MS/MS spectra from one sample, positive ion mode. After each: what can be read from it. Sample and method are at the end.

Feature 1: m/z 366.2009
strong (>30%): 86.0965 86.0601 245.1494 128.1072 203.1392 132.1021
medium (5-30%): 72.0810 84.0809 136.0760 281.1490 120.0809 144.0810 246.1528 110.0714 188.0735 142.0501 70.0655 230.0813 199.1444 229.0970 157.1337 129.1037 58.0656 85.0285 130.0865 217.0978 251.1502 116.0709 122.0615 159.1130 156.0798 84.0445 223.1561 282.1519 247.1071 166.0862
Low-mass fragments fit 144.0810 C10H10N+, 142.0501 C6H8NO3+, 120.0809 C8H10N+, 116.0709 C5H10NO2+, 86.0965 C5H12N+, 86.0601 C4H8NO+, 85.0285 C4H5O2+, 84.0809 C5H10N+, 84.0445 C4H6NO+, 72.0810 C4H10N+, 70.0655 C4H8N+, 58.0656 C3H8N+. Formula: undetermined. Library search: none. Elutes at 74 s.

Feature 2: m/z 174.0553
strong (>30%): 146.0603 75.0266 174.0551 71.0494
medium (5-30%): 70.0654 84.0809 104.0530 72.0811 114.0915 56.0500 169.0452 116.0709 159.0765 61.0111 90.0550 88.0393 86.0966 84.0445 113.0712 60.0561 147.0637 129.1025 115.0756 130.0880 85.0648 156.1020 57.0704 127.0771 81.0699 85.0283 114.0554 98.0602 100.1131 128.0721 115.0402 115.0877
Best ion formula, uncertain: C10H8NO2+. This scan alone may not settle the call. Elutes at 74 s.

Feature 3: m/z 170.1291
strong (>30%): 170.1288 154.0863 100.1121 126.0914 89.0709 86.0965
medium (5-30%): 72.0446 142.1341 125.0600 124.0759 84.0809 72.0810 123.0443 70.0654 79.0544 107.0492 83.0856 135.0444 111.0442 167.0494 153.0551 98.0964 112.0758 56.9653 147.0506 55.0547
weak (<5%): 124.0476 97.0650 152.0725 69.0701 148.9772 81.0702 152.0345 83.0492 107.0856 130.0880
Neutral losses: CO to 142.1341. Low-mass fragments fit 100.1121 C6H14N+, 98.0964 C6H12N+, 89.0709 C3H9N2O+, 86.0965 C5H12N+, 84.0809 C5H10N+, 83.0856 C6H11+, 81.0702 C6H9+, 79.0544 C6H7+, 72.0810 C4H10N+, 72.0446 C3H6NO+, 70.0654 C4H8N+, 69.0701 C5H9+, 55.0547 C4H7+. Formula: undetermined. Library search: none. Elutes at 75 s.

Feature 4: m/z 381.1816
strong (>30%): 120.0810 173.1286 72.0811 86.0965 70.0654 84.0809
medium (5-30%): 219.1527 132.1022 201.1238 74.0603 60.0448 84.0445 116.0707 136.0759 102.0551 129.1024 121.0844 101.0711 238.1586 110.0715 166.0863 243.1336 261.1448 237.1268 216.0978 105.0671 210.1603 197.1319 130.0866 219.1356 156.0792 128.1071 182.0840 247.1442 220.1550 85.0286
Low-mass fragments fit 120.0810 C8H10N+, 116.0707 C5H10NO2+, 102.0551 C4H8NO2+, 101.0711 C4H9N2O+, 86.0965 C5H12N+, 85.0286 C4H5O2+, 84.0809 C5H10N+, 84.0445 C4H6NO+, 74.0603 C3H8NO+, 72.0811 C4H10N+, 70.0654 C4H8N+, 60.0448 C2H6NO+. Formula candidates: C22H25N2O4+ (score 0.33, explains 92%). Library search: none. Elutes at 75 s.

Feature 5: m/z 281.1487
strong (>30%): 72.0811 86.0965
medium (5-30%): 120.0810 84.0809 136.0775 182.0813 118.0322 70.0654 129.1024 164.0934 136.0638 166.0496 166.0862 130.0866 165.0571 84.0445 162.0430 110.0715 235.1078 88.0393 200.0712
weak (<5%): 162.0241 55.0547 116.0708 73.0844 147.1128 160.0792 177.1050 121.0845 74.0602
Likely Val-Tyr, CC(C)C(N)C(=O)NC(Cc1ccc(O)cc1)C(=O)O or a close isomer (C14H20N2O4, [M+H]+). Confidence 0.79. Elutes at 76 s.
Peak formulas, by exact mass: 55.0547 = C4H7+ | 70.0654 = C4H8N+ | 72.0811 = C4H10N+ | 74.0602 = C3H8NO+ | 84.0445 = C4H6NO+ | 84.0809 = C5H10N+ | 86.0965 = C5H12N+ | 88.0393 = C3H6NO2+ | 116.0708 = C5H10NO2+ | 120.0810 = C8H10N+ | 129.1024 = C6H13N2O+ | 130.0866 = C6H12NO2+ | 136.0638 = C7H8N2O+• | 147.1128 = C6H15N2O2+ | 164.0934 = C9H12N2O+• | 166.0496 = C8H8NO3+ | 166.0862 = C9H12NO2+ | 182.0813 = C9H12NO3+ (C5H9NO lost) | 200.0712 = C12H10NO2+ (C2H11NO2 lost) | 235.1078 = C12H15N2O3+ (C2H6O lost)
Candidates for C14H20N2O4 [M+H]+, with the chance of each: 0.43 Val-Tyr, CC(C)C(N)C(=O)NC(Cc1ccc(O)cc1)C(=O)O | 0.57 other

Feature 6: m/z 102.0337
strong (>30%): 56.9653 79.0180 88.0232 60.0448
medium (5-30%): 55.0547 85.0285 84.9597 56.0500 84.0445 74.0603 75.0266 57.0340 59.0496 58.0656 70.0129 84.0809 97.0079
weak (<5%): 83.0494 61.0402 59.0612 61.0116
Formula: undetermined. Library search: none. Elutes at 76 s.

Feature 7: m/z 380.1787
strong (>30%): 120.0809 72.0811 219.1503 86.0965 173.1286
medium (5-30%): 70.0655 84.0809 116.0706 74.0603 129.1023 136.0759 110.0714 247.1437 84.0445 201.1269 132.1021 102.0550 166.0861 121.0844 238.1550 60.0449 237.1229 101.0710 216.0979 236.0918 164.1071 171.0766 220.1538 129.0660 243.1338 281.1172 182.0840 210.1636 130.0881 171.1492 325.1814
Tentatively Val-Phe-Asp, CC(C)C(N)C(=O)NC(Cc1ccccc1)C(=O)NC(CC(=O)O)C(=O)O or a related isomer (C18H25N3O6, [M+H]+). Confidence 0.70. Elutes at 76 s.
Peak formulas, by exact mass: 60.0449 = C2H6NO+ | 70.0655 = C4H8N+ | 72.0811 = C4H10N+ | 74.0603 = C3H8NO+ | 84.0445 = C4H6NO+ | 84.0809 = C5H10N+ | 86.0965 = C5H12N+ | 101.0710 = C4H9N2O+ | 102.0550 = C4H8NO2+ | 110.0714 = C5H8N3+ | 116.0706 = C5H10NO2+ | 120.0809 = C8H10N+ | 129.0660 = C5H9N2O2+ | 129.1023 = C6H13N2O+ | 132.1021 = C6H14NO2+ | 136.0759 = C8H10NO+ | 164.1071 = C10H14NO+ | 166.0861 = C9H12NO2+ | 171.0766 = C7H11N2O3+ | 171.1492 = C9H19N2O+ | 173.1286 = C8H17N2O2+ | 201.1269 = C14H17O+ | 216.0979 = C8H14N3O4+ | 219.1503 = C13H19N2O+ | 236.0918 = C12H14NO4+ | 237.1229 = C12H17N2O3+ | 238.1550 = C12H20N3O2+ | 243.1338 = C11H19N2O4+ | 247.1437 = C14H19N2O2+
Candidates for C18H25N3O6 [M+H]+, with the chance of each: 0.70 Val-Phe-Asp, CC(C)C(N)C(=O)NC(Cc1ccccc1)C(=O)NC(CC(=O)O)C(=O)O | 0.30 other

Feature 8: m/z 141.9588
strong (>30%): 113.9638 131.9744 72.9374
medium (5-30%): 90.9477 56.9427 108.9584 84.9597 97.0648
Reads as inorganic or metal-containing ion. Confidence 0.80. Elutes at 76 s.

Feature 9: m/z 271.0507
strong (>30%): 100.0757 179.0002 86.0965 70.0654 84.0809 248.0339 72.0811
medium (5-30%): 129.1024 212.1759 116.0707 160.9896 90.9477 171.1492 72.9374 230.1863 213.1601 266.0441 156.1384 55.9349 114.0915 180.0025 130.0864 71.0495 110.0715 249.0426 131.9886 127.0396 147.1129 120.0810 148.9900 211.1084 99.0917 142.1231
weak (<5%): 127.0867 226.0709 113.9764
Likely iron adduct ion: FeC10H17NO4+. Confidence 0.81. Elutes at 76 s.

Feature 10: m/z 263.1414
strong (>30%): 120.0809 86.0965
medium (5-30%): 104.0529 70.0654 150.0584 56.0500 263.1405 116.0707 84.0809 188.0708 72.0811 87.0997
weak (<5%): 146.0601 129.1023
Likely Leu-met, CSCCC(NC(=O)C(N)CC(C)C)C(=O)O or a close isomer (C11H22N2O3S, [M+H]+). Likely class: Carboxylic acids and derivatives. Confidence 0.72. Elutes at 77 s.
Peak formulas, by exact mass: 56.0500 = C3H6N+ | 70.0654 = C4H8N+ | 72.0811 = C4H10N+ | 84.0809 = C5H10N+ | 86.0965 = C5H12N+ | 104.0529 = C4H10NS+ | 116.0707 = C5H10NO2+ | 120.0809 = C8H10N+ | 129.1023 = C6H13N2O+ | 150.0584 = C5H12NO2S+ | 263.1405 = C11H23N2O3S+ (precursor)
Candidates for C11H22N2O3S [M+H]+, with the chance of each: 0.18 Leu-met, CSCCC(NC(=O)C(N)CC(C)C)C(=O)O | 0.10 H-Ile-Met-OH, CCC(C)C(N)C(=O)NC(CCSC)C(=O)O | 0.72 other

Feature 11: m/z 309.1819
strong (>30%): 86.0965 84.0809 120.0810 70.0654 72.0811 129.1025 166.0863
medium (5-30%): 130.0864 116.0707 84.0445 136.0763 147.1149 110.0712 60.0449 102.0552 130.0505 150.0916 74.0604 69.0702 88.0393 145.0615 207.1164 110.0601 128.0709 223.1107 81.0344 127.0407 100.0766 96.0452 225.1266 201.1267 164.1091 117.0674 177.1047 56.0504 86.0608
Best ion formula, uncertain: C16H25N2O4+. This spectrum alone may not be enough to confirm it. Confidence 0.63. Elutes at 78 s.
Peak formulas, by exact mass: 56.0504 = C3H6N+ | 60.0449 = C2H6NO+ | 69.0702 = C5H9+ | 70.0654 = C4H8N+ | 72.0811 = C4H10N+ | 74.0604 = C3H8NO+ | 81.0344 = C5H5O+ | 84.0445 = C4H6NO+ | 84.0809 = C5H10N+ | 86.0608 = C4H8NO+ | 86.0965 = C5H12N+ | 88.0393 = C3H6NO2+ | 96.0452 = C5H6NO+ | 100.0766 = C5H10NO+ | 102.0552 = C4H8NO2+ | 110.0601 = C6H8NO+ | 116.0707 = C5H10NO2+ | 120.0810 = C8H10N+ | 128.0709 = C6H10NO2+ | 129.1025 = C6H13N2O+ | 130.0505 = C5H8NO3+ | 130.0864 = C6H12NO2+ | 136.0763 = C8H10NO+ | 145.0615 = C5H9N2O3+ | 150.0916 = C9H12NO+ | 166.0863 = C9H12NO2+ | 201.1267 = C14H17O+

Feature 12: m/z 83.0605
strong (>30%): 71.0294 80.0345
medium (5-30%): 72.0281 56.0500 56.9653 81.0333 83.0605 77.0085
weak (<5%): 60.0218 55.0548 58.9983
Best ion formula, uncertain: C4H7N2+. This spectrum alone may not be enough to confirm it. Some main peaks are unassigned, so the spectrum may be mixed. Elutes at 78 s.

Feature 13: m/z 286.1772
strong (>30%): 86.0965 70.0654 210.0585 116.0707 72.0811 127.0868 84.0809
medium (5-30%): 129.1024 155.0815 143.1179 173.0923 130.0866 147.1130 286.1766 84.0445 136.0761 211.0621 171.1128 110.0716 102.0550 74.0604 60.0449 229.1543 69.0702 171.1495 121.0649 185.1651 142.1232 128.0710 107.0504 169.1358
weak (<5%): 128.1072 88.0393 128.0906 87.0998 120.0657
C13H24N3O4+; most likely C13H23N3O4 as [M+H]+. No structure assigned. This scan alone may not settle the call. Confidence 0.86. Elutes at 79 s.
Peak formulas, by exact mass: 60.0449 = C2H6NO+ | 69.0702 = C5H9+ | 70.0654 = C4H8N+ | 72.0811 = C4H10N+ | 74.0604 = C3H8NO+ | 84.0445 = C4H6NO+ | 84.0809 = C5H10N+ | 86.0965 = C5H12N+ | 88.0393 = C3H6NO2+ | 102.0550 = C4H8NO2+ | 107.0504 = C7H7O+ | 110.0716 = C5H8N3+ | 116.0707 = C5H10NO2+ | 120.0657 = C4H10NO3+ | 121.0649 = C8H9O+ | 127.0868 = C6H11N2O+ | 128.0710 = C6H10NO2+ | 128.1072 = C7H14NO+ | 129.1024 = C6H13N2O+ | 130.0866 = C6H12NO2+ | 136.0761 = C8H10NO+ | 142.1232 = C8H16NO+ | 143.1179 = C7H15N2O+ | 147.1130 = C6H15N2O2+ | 155.0815 = C7H11N2O2+ | 171.1128 = C8H15N2O2+ | 171.1495 = C9H19N2O+ | 173.0923 = C7H13N2O3+ | 185.1651 = C10H21N2O+ | 229.1543 = C11H21N2O3+ (C2H3NO lost) | 286.1766 = C13H24N3O4+ (precursor)

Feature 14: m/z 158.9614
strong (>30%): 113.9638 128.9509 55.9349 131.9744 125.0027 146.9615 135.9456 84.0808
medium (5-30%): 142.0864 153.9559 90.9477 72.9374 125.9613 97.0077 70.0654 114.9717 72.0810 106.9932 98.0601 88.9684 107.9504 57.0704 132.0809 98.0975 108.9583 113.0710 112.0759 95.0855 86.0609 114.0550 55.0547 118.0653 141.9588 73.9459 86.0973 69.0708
Reads as inorganic or metal-containing ion. Confidence 0.80. Elutes at 79 s.

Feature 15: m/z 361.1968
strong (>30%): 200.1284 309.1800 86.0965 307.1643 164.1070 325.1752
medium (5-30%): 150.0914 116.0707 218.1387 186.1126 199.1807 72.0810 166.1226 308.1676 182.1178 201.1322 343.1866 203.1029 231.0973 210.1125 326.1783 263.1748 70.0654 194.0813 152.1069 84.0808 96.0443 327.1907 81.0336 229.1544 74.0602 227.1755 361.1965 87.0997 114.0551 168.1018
C16H29N2O7+; most likely C16H28N2O7 as [M+H]+. No structure assigned. Confidence 0.82. Elutes at 80 s.
Peak formulas, by exact mass: 70.0654 = C4H8N+ | 72.0810 = C4H10N+ | 74.0602 = C3H8NO+ | 81.0336 = C5H5O+ | 84.0808 = C5H10N+ | 86.0965 = C5H12N+ | 96.0443 = C5H6NO+ | 114.0551 = C5H8NO2+ | 116.0707 = C5H10NO2+ | 150.0914 = C9H12NO+ | 152.1069 = C9H14NO+ | 164.1070 = C10H14NO+ | 166.1226 = C10H16NO+ | 168.1018 = C9H14NO2+ | 182.1178 = C10H16NO2+ | 186.1126 = C9H16NO3+ | 194.0813 = C10H12NO3+ | 199.1807 = C11H23N2O+ | 200.1284 = C10H18NO3+ | 203.1029 = C8H15N2O4+ | 210.1125 = C11H16NO3+ | 218.1387 = C10H20NO4+ | 227.1755 = C12H23N2O2+ | 229.1544 = C11H21N2O3+ | 231.0973 = C9H15N2O5+ | 263.1748 = C15H23N2O2+ (CH6O5 lost) | 307.1643 = C16H23N2O4+ (3 H2O lost) | 325.1752 = C16H25N2O5+ (2 H2O lost) | 343.1866 = C16H27N2O6+ (H2O lost) | 361.1965 = C16H29N2O7+ (precursor)

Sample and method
Source: Mus musculus
Acquired on: Q-Exactive
Preparation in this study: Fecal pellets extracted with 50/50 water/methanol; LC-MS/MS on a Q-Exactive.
Sample: latitude and longitude as deposited: 32.84 N, 117.26 W; time: collection 1; material: feces; treatment: room air control; setting: On counter; dose: 8 weeks; genotype: LDLR knockout; medium: high-fat diet; cage: 3; extract: 50/50 water/methanol
Study: Mouse Fecal Metabolites
